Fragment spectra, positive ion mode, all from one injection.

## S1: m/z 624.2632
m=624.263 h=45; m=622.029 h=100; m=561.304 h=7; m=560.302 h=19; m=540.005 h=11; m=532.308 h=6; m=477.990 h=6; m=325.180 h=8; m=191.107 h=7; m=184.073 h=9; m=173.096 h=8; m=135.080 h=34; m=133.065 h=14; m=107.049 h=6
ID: Fragments with one fitting formula: 135.080 C9H11O+, 107.049 C7H7O+. No formula scored well. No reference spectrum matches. tR 821 s.

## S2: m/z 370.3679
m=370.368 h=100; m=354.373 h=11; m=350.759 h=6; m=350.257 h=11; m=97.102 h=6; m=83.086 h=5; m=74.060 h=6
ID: Ion formula probably C23H48NO2+. tR 842 s.

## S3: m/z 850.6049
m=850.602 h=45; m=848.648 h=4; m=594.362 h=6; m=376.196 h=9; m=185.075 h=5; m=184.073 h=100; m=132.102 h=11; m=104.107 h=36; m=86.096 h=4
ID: Fragments with one fitting formula: 132.102 C6H14NO2+, 104.107 C5H14NO+. No formula scored well. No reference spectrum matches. tR 972 s.

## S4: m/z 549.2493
m=549.250 h=11 = C33H33N4O4+ precursor; m=507.266 h=5; m=506.262 h=32; m=505.260 h=100 = C32H33N4O2+ (CO2 lost); m=490.236 h=14; m=477.266 h=9 = C31H33N4O+ (C2O3 lost); m=461.268 h=8 = C31H33N4+ (C2O4 lost)
ID: Ion C33H33N4O4+, likely [M+H]+ of C33H32N4O4; structure open. Class: Tetrapyrroles and derivatives. Estimated probability 0.88. tR 852 s.
Possible structures for C33H32N4O4 [M+H]+ (probability): CCC1=C(C)C2=NC1=CC1=NC3=C4C5=NC(=CC6=NC(=C2)C(CC)=C6C)C(C)C5CCC(=O)C4(O)OC(=O)C3=C1C (in silico), p=0.14; none of these, p=0.86

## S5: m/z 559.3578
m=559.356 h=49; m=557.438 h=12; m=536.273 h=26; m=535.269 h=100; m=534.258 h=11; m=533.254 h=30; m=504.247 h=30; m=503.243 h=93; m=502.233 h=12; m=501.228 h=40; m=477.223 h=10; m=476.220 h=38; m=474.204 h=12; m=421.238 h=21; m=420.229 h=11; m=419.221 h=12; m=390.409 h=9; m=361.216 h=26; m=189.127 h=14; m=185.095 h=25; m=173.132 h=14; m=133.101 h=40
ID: Fragments with one fitting formula: 173.132 C13H17+, 133.101 C10H13+. No formula scored well. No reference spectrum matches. tR 1011 s.

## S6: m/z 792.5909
m=792.589 h=19 = C46H83NO7P+ precursor; m=185.076 h=6; m=184.073 h=100 = C5H15NO4P+; m=125.000 h=4 = C2H6O4P+
ID: Likely the lipid PC O-38:6 (C46H82NO7P, [M+H]+). Estimated probability 0.86. tR 760 s.

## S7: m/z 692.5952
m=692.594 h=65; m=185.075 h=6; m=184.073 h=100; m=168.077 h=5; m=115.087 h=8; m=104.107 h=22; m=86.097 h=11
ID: Fragments with one fitting formula: 104.107 C5H14NO+, 86.097 C5H12N+. No formula scored well. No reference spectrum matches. tR 999 s.

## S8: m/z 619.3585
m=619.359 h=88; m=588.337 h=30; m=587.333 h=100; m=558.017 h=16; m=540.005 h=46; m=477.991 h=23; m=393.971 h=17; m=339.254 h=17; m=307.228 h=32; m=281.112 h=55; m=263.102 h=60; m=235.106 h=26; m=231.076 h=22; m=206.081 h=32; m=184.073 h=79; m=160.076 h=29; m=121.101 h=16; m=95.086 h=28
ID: Mass differences fit CH4O to 587.333. Fragments with one fitting formula: 121.101 C9H13+, 95.086 C7H11+. Formula candidates: C33H51N2O9+, score 0.16. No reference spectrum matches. tR 758 s.

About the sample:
Source: Stylissa (sponge)
Study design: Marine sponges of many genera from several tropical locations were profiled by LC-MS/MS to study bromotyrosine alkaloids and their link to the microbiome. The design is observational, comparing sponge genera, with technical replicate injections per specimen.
Run details: material: frozen sponge tissue; method: C18 reversed phase, positive ESI, Bruker ImpactII Qq-TOF; extract: dichloromethane-methanol (1:1); setting: Guam
Project: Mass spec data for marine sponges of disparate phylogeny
Tags: Marine sponge, Natural products
